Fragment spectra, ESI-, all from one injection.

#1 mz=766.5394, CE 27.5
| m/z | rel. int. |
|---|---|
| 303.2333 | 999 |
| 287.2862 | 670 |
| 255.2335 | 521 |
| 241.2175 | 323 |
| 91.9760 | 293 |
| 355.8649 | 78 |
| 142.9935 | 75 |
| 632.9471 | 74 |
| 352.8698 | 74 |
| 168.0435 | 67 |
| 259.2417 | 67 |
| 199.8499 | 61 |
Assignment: Likely formula C43H78NO8P ([M-H]-, ion C43H77NO8P-). Retention 553 s.
Peak assignments: 303.2333 C20H31O2-; 255.2335 C16H31O2-; 241.2175 C15H29O2-; 168.0435 C4H11NO4P-

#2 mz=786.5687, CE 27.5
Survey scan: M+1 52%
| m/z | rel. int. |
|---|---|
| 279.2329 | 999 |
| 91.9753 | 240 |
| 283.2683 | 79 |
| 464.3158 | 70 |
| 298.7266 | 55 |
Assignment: Tentatively the lipid PC O-34:3 (C42H80NO7P, [M+HCOO]-). Retention 613 s.
Peak assignments: 464.3158 C23H47NO6P-; 279.2329 C18H31O2-

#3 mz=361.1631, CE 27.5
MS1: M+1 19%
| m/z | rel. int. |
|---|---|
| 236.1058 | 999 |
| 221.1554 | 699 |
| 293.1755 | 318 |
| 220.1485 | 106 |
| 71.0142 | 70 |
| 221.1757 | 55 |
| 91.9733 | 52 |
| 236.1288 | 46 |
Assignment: Tentative composition C18H26NaO6-. This ion alone may not settle the call. Retention 544 s.
Peak assignments: 236.1058 C13H16O4-•; 221.1554 C14H21O2-; 220.1485 C14H20O2-•; 71.0142 C3H3O2-

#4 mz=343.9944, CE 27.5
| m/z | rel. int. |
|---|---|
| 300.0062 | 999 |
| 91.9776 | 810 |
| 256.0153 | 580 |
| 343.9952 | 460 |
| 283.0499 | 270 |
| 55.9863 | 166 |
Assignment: Tentative composition C14H6ClF3NO4-. Retention 558 s.
Peak assignments: 343.9952 C14H6ClF3NO4- (precursor); 300.0062 C13H6ClF3NO2- (CO2 lost); 256.0153 C12H6ClF3N- (C2O4 lost)
Ranked candidates for C14H7ClF3NO4 [M-H]-: C=C(C#CC1(C(F)(F)F)OC(=O)Nc2ccc(Cl)cc21)C(=O)O (in silico) 0.11; O=C(O)C=CC#CC1(C(F)(F)F)OC(=O)Nc2ccc(Cl)cc21 (in silico) 0.08; something else 0.81

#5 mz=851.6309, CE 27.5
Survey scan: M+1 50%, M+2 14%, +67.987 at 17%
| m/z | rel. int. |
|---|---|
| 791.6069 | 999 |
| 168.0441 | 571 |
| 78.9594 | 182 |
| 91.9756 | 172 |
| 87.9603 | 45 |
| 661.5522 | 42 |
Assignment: Tentatively the lipid SM 42:5;O2 (C47H87N2O6P, [M+HCOO]-). Retention 597 s.
Peak assignments: 791.6069 C46H84N2O6P- (C2H4O2 lost); 168.0441 C4H11NO4P-; 78.9594 O3P-

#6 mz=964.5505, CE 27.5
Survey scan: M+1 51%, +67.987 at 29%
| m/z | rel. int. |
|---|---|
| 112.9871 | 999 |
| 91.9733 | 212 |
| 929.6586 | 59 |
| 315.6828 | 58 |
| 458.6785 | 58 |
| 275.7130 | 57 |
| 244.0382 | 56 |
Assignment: Tentative composition C49H82F3NO12P-. This ion alone may not settle the call. Retention 561 s.
Peak assignments: 112.9871 C2F3O2-

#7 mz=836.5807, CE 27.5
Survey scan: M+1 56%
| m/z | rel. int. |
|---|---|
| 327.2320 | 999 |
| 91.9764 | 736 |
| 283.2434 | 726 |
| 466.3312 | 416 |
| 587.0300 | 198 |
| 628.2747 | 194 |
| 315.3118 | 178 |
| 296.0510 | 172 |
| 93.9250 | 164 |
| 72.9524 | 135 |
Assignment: Likely the lipid PC O-38:6 (C46H82NO7P, [M+HCOO]-). This scan alone may not settle the call. Retention 578 s.
Peak assignments: 283.2434 C21H31-

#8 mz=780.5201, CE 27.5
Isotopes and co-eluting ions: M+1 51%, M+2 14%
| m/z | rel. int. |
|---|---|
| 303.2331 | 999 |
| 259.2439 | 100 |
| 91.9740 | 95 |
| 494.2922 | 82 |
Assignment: Tentative composition C43H75NO9P-. Retention 570 s.
Peak assignments: 494.2922 C23H45NO8P-; 303.2331 C20H31O2-; 259.2439 C19H31-
Ranked candidates for C43H76NO9P [M-H]-: CCCCCC=CCC=CCC=CCC=CCCCC(=O)OC(COC(C)=O)COP(=O)(O)OCCNC(=O)CCCCCCCCCCCCCCC 0.21; CCCCCC=CCC=CCC=CCC=CCCCC(=O)OCC(COP(=O)(O)OCCNC(=O)CCCCCCCCCCCCCCC)OC(C)=O 0.08; something else 0.71

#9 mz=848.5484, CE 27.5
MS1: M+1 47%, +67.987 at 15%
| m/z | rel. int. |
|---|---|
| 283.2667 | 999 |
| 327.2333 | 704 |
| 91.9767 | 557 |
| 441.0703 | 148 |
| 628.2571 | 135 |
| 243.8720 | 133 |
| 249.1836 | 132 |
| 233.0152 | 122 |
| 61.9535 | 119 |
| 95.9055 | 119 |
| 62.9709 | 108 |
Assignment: Tentatively the lipid PC 38:7 (C46H78NO8P, [M+HCOO]-). This scan alone may not settle the call. Retention 602 s.
Peak assignments: 283.2667 C18H35O2-

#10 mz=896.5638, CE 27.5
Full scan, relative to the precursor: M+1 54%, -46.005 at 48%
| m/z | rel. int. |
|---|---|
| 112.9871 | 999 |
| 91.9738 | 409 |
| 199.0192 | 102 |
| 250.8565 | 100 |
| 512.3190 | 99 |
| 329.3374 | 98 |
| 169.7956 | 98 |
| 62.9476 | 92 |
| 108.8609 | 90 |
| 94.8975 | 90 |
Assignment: Tentative composition C48H83NO12P-. This ion alone may not settle the call. Retention 554 s.

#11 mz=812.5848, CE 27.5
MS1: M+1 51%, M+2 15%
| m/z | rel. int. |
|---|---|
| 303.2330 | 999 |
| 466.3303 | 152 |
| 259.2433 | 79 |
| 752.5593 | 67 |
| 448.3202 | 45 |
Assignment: Tentatively the lipid PC O-36:4 (C44H82NO7P, [M+HCOO]-). Retention 613 s.
Peak assignments: 752.5593 C43H79NO7P- (C2H4O2 lost); 466.3303 C23H49NO6P-; 448.3202 C23H47NO5P-; 303.2330 C20H31O2-; 259.2433 C19H31-

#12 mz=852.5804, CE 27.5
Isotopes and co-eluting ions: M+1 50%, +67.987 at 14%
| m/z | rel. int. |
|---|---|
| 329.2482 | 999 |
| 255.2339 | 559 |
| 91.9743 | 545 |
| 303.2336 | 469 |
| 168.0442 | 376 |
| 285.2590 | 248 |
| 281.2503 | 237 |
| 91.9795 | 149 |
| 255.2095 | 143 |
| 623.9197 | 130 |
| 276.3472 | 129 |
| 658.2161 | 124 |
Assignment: Likely the lipid PC 38:5 (C46H82NO8P, [M+HCOO]-). Retention 608 s.
Peak assignments: 329.2482 C22H33O2-; 303.2336 C20H31O2-; 285.2590 C21H33-; 281.2503 C18H33O2-; 255.2339 C16H31O2-; 168.0442 C4H11NO4P-

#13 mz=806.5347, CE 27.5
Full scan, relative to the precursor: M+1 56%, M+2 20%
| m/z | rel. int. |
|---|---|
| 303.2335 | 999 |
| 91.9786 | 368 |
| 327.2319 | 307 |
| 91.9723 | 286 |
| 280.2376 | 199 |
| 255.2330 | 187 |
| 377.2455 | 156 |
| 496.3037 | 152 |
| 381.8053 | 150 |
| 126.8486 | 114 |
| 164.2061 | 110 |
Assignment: Tentative composition C45H77NO9P-. Class: Glycerophospholipids. Retention 567 s.
Peak assignments: 496.3037 C23H47NO8P-; 377.2455 C19H38O5P-; 303.2335 C20H31O2-; 255.2330 C16H31O2-

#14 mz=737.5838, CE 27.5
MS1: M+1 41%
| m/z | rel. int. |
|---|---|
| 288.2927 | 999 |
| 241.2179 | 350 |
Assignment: Tentative formulas, best first: C39H82N2O8P- (score 0.32, explains 100%). Retention 578 s.

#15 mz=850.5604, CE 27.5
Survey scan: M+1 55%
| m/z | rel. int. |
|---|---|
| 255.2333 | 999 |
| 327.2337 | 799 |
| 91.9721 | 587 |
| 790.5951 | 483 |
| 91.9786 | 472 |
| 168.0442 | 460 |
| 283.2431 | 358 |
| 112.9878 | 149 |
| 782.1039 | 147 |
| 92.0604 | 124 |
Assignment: Likely the lipid PC 38:6 (C46H80NO8P, [M+HCOO]-). Retention 543 s.
Peak assignments: 283.2431 C21H31-; 255.2333 C16H31O2-; 168.0442 C4H11NO4P-; 112.9878 C4HO4-

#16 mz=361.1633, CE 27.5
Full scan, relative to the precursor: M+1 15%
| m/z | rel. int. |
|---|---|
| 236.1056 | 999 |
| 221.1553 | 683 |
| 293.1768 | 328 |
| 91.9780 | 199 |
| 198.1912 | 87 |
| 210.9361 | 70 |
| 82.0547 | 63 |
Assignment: Tentative composition C18H26NaO6-. This ion alone may not settle the call. Retention 570 s.
Peak assignments: 293.1768 C17H25O4- (CHNaO2 lost); 236.1056 C13H16O4-•; 221.1553 C14H21O2-

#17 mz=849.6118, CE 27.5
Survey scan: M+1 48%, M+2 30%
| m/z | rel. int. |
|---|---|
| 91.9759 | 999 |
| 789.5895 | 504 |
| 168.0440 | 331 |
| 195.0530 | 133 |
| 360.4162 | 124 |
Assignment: Tentatively the lipid SM 42:6;O2 (C47H85N2O6P, [M+HCOO]-). This scan alone may not settle the call. Retention 549 s.
Peak assignments: 789.5895 C46H82N2O6P- (C2H4O2 lost); 168.0440 C4H11NO4P-

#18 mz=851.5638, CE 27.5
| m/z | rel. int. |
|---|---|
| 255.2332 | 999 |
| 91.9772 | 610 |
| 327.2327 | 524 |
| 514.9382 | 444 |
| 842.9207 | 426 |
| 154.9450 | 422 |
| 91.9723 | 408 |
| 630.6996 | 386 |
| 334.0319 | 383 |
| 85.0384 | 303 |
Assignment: Tentative composition C47H81NO10P-. The selected precursor is its M+1 isotope peak. Retention 544 s.

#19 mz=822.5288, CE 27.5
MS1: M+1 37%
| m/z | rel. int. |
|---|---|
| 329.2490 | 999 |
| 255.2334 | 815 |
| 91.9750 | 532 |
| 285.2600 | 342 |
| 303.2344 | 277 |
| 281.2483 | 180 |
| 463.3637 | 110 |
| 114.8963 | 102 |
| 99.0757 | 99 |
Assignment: Likely formula C45H78NO10P ([M-H]-, ion C45H77NO10P-). Class: Glycerophospholipids. Retention 554 s.
Peak assignments: 463.3637 C25H51O7-; 329.2490 C22H33O2-; 303.2344 C20H31O2-; 285.2600 C21H33-; 281.2483 C18H33O2-; 255.2334 C16H31O2-

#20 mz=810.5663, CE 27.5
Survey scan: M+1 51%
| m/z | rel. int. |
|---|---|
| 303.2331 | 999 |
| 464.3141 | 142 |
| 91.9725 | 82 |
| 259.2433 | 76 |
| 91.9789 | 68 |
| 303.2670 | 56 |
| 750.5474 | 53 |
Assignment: Tentatively the lipid PC O-36:5 (C44H80NO7P, [M+HCOO]-). Retention 591 s.
Peak assignments: 750.5474 C43H77NO7P- (C2H4O2 lost); 464.3141 C23H47NO6P-; 303.2331 C20H31O2-; 259.2433 C19H31-

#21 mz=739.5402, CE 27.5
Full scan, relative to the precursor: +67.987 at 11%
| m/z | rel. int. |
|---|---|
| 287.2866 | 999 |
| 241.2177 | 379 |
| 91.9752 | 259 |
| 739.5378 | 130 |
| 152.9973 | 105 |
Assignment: Unassigned. Retention 543 s.

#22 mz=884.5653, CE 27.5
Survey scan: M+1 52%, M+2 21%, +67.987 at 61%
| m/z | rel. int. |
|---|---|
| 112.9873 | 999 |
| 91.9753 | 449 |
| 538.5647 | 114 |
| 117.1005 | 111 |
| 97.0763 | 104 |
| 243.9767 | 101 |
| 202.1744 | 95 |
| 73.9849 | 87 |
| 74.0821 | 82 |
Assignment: Ion formula C45H84NNaO12P-; adduct and structure open. This ion alone may not settle the call. Retention 614 s.

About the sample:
MS platform: Thermo Q Exactive Orbitrap
Run details: run type: pooled QC; chromatography: Reversed phase; Thermo Acclaim C30 (150 x 2.1mm,3um); material: Blood (plasma)
Project: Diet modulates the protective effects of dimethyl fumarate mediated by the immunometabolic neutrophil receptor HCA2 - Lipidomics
